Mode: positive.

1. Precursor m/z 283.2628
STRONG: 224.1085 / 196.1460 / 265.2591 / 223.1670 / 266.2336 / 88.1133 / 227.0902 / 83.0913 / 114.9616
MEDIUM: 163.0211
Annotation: Formula: undetermined. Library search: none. RT 3.0 min.

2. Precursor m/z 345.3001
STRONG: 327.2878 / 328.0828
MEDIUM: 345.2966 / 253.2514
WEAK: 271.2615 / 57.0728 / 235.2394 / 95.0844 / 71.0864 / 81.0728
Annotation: Likely formula C20H40O4 ([M+H]+, ion C20H41O4+). Class: Glycerolipids. This scan alone may not settle the call. RT 3.0 min.
Annotated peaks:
- 345.2966 C20H41O4+ (precursor)
- 327.2878 C20H39O3+ (H2O lost)
- 253.2514 C17H33O+ (C3H8O3 lost)
- 71.0864 C5H11+

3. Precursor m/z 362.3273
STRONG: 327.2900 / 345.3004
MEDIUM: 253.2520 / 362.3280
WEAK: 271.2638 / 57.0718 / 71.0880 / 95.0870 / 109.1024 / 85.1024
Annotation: Probably MG 17:0, C20H40O4, as [M+NH4]+. RT 3.1 min.
Annotated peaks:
- 362.3280 C20H44NO4+ (precursor)
- 345.3004 C20H41O4+ (NH3 lost)
- 327.2900 C20H39O3+ (H2O + NH3 lost)
- 271.2638 C17H35O2+ (C3H9NO2 lost)
- 253.2520 C17H33O+

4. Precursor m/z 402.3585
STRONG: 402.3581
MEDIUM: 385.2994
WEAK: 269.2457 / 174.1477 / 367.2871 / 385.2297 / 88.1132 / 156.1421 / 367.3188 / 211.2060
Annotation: Best ion formula, uncertain: C23H48NO4+. This scan alone may not settle the call. RT 3.1 min.

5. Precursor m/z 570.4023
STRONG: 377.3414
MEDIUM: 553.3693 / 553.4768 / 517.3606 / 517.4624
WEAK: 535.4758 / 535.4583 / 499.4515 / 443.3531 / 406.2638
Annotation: Tentatively CCCCCCCCCCCCCCCCCCCc1cc(O)cc(OC2OC(C(=O)O)C(O)C(O)C2O)c1 or a related isomer (C31H52O8, [M+NH4]+). This scan alone may not settle the call. RT 3.1 min.
Annotated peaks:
- 443.3531 C29H47O3+
- 377.3414 C25H45O2+
Structure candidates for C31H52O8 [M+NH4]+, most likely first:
- CCCCCCCCCCCCCCCCCCCc1cc(O)cc(OC2OC(C(=O)O)C(O)C(O)C2O)c1, p=61%
- none of these, p=39%

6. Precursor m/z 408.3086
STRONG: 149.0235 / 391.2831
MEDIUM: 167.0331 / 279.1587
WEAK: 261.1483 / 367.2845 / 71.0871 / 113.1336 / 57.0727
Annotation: Likely formula C24H38O4 ([M+NH4]+, ion C24H42NO4+). RT 3.1 min.
Annotated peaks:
- 391.2831 C24H39O4+ (NH3 lost)
- 279.1587 C16H23O4+
- 167.0331 C8H7O4+
- 149.0235 C8H5O3+
Structure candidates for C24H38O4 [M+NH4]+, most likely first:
- Bis(2-ethylhexyl) terephthalate, CCCCC(CC)COC(=O)c1ccc(C(=O)OCC(CC)CCCC)cc1, p=30%
- bis(2-ethylhexyl) benzene-1,3-dicarboxylate, CCCCC(CC)COC(=O)c1cccc(C(=O)OCC(CC)CCCC)c1, p=9%
- dioctyl benzene-1,4-dicarboxylate, CCCCCCCCOC(=O)c1ccc(C(=O)OCCCCCCCC)cc1, p=6%
- bis(6-methylheptyl) benzene-1,3-dicarboxylate, CC(C)CCCCCOC(=O)c1cccc(C(=O)OCCCCCC(C)C)c1, p=4%
- dioctyl benzene-1,3-dicarboxylate, CCCCCCCCOC(=O)c1cccc(C(=O)OCCCCCCCC)c1, p=4%
- none of these, p=47%

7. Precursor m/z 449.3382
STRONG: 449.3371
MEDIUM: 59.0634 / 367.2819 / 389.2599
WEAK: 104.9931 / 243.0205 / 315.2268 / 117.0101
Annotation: Composition C26H45N2O4+; not identified further. This ion alone may not settle the call. RT 3.1 min.

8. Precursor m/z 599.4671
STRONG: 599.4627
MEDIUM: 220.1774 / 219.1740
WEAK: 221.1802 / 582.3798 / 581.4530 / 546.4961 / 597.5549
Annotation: Best ion formula, uncertain: C36H64NaO5+. This ion alone may not settle the call. RT 3.1 min.

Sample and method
Species: Homo sapiens
Treatment: peak exercise
Clinical group: healthy control
Material: plasma
Method: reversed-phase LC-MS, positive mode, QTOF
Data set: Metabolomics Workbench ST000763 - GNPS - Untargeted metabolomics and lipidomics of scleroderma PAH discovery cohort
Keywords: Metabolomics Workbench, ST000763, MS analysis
